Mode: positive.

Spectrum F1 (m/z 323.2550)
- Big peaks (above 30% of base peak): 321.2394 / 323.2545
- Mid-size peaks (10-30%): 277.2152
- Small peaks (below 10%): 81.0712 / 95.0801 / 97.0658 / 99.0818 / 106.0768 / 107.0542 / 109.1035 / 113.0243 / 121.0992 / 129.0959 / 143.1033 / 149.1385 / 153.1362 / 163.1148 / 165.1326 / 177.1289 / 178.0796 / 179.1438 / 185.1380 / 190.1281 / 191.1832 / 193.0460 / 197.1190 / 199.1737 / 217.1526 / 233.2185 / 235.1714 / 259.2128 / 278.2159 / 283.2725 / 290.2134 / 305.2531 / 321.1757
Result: Precursor loses C2H6O to 277.2152. Ion formula C20H35O3+; adduct and structure open. A better scan would help confirm this. It comes off at 435 s.

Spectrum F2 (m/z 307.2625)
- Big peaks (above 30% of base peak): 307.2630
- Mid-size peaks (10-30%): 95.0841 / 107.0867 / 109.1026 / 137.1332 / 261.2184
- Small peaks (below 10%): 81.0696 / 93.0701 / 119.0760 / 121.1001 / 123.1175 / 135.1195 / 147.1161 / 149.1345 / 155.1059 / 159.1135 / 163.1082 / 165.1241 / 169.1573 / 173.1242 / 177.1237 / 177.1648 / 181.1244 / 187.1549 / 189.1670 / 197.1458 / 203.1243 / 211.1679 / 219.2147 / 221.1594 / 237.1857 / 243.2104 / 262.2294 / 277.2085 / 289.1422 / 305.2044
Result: Fragment formulas: 137.1332 C10H17+, 123.1175 C9H15+, 95.0841 C7H11+. Likely the lipid FA 18:3 ethyl ester (C20H34O2, [M+H]+). It comes off at 427 s.

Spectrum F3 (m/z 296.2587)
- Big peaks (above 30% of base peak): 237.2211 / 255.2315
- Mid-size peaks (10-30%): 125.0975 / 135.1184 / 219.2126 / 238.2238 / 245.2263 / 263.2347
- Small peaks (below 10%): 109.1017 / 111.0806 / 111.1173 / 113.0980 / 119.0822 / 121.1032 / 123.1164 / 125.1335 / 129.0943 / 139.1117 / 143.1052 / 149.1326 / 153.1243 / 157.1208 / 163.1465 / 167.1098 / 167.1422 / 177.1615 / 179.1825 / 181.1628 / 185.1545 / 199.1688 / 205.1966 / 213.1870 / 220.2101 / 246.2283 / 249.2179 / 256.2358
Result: Ion formula probably C18H34NO2+. A better scan would help confirm this. It comes off at 430 s.

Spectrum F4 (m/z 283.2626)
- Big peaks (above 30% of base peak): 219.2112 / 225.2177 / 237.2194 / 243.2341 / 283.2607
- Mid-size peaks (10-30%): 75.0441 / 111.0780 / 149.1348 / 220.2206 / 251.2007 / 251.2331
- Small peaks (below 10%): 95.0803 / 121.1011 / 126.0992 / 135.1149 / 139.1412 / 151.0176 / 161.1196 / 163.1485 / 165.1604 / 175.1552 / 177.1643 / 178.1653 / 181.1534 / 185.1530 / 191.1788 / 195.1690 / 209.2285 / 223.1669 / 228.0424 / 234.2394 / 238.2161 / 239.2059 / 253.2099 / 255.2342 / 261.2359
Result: Precursor loses C2H6O to 237.2194. Ion formula C18H35O2+; adduct and structure open. It comes off at 427 s.

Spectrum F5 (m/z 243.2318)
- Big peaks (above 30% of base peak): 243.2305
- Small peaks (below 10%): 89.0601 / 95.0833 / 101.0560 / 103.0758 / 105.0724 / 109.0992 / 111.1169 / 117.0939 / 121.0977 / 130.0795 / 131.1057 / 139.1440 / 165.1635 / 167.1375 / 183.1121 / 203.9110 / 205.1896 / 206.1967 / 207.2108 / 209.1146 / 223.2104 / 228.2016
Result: Precursor loses 2 H2O to 207.2108. Peaks explained: 207.2108 C15H27+, 131.1057 C7H15O2+. Likely formula C15H30O2 ([M+H]+, ion C15H31O2+). It comes off at 434 s.

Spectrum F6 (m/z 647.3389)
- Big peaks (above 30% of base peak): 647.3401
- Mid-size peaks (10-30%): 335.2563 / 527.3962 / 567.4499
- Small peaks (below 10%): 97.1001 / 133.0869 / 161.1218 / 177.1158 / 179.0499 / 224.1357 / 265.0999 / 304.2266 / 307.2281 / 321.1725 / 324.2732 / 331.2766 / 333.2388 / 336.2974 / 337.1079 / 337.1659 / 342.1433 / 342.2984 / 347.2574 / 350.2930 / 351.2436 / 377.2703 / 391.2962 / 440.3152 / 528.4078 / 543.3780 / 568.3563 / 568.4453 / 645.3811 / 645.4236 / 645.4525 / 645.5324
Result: Fragment formulas: 333.2388 C19H34NaO3+, 133.0869 C6H13O3+. Ion formula probably C33H52NaO11+. It comes off at 426 s.

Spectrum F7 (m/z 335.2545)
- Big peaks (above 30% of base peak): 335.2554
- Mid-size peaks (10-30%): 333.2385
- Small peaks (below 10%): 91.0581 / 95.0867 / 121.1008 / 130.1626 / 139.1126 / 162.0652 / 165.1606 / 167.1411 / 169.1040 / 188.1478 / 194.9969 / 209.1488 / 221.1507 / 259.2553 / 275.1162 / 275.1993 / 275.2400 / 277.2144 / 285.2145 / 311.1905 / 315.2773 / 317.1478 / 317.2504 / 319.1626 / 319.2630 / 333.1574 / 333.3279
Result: Ion formula probably C19H36NaO3+. This ion alone may not settle the call. It comes off at 430 s.

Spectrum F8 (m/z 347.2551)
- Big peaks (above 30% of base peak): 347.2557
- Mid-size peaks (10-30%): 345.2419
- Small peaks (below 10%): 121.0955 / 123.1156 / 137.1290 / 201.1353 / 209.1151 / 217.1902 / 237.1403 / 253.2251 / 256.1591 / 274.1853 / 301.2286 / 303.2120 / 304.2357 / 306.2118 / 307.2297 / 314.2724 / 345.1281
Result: Ion formula C20H36NaO3+; adduct and structure open. This ion alone may not settle the call. It comes off at 430 s.

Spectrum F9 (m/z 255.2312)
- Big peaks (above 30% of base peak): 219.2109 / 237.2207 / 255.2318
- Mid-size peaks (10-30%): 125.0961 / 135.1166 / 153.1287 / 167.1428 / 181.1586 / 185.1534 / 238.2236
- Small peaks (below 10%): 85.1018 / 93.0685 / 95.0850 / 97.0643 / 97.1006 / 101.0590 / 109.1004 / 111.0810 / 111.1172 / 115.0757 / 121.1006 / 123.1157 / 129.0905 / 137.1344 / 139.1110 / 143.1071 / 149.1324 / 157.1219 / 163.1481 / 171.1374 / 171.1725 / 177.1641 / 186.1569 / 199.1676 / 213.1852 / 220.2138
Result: Precursor loses H2O to 237.2207, 2 H2O to 219.2109. Fragment formulas: 237.2207 C16H29O+, 219.2109 C16H27+, 185.1534 C11H21O2+, 181.1586 C12H21O+. Likely the lipid FA 16:1 (C16H30O2, [M+H]+). It comes off at 429 s.

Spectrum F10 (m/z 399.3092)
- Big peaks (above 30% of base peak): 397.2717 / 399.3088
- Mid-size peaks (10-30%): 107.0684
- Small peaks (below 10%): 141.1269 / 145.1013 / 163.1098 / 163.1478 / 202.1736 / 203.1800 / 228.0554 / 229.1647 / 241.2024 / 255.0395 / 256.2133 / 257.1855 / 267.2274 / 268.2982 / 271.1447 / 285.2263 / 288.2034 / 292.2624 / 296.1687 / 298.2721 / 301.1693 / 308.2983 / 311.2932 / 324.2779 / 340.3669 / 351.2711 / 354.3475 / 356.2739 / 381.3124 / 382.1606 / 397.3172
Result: Ion formula probably C21H44NaO5+. This ion alone may not settle the call. It comes off at 426 s.

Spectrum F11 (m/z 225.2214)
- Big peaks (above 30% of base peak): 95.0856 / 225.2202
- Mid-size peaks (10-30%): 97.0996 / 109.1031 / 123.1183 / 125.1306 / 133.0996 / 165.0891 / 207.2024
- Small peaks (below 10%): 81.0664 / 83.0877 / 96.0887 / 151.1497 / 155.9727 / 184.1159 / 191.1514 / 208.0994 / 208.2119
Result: Ion formula C15H29O+; adduct and structure open. A better scan would help confirm this. It comes off at 435 s.

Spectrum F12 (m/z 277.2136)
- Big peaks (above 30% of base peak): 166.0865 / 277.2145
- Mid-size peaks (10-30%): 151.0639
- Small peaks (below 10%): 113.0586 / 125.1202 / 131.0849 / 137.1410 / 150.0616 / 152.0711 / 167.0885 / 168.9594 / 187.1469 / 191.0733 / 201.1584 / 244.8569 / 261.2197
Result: Ion formula probably C18H29O2+. A better scan would help confirm this. It comes off at 429 s.

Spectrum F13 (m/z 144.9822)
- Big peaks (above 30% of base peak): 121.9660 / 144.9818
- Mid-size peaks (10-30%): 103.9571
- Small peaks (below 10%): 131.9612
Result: Likely iron adduct ion: FeC3H7NO2+. It comes off at 428 s.

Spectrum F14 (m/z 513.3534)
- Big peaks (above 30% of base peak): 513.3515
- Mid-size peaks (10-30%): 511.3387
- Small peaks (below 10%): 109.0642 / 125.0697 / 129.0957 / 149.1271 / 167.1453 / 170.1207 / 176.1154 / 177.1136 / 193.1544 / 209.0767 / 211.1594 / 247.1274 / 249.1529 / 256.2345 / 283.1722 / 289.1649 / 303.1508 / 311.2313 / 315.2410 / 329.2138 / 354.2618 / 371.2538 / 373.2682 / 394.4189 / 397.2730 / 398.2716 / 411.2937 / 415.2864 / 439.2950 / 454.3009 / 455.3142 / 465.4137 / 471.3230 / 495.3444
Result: Precursor loses H2O to 495.3444. Ion formula probably C30H50NaO5+. A better scan would help confirm this. It comes off at 427 s.

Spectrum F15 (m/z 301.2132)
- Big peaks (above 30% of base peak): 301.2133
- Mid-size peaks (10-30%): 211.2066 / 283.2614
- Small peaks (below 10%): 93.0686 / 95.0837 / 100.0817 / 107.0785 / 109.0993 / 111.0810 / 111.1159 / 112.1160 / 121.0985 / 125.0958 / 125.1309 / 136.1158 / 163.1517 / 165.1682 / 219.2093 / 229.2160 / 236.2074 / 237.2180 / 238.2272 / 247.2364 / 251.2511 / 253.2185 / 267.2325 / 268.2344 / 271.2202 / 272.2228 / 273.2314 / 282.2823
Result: Ion formula probably C20H29O2+. A better scan would help confirm this. It comes off at 436 s.

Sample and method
Organism or sample type: Homo sapiens
Mass spectrometer: maXis
Preparation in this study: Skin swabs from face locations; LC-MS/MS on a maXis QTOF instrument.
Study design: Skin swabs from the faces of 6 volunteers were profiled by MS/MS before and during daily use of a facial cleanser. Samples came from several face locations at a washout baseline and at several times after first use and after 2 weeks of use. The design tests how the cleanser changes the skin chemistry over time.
Sample: material: facial skin swab; treatment: Colgate facial cleanser; time: day 14, 0 hours after use
Data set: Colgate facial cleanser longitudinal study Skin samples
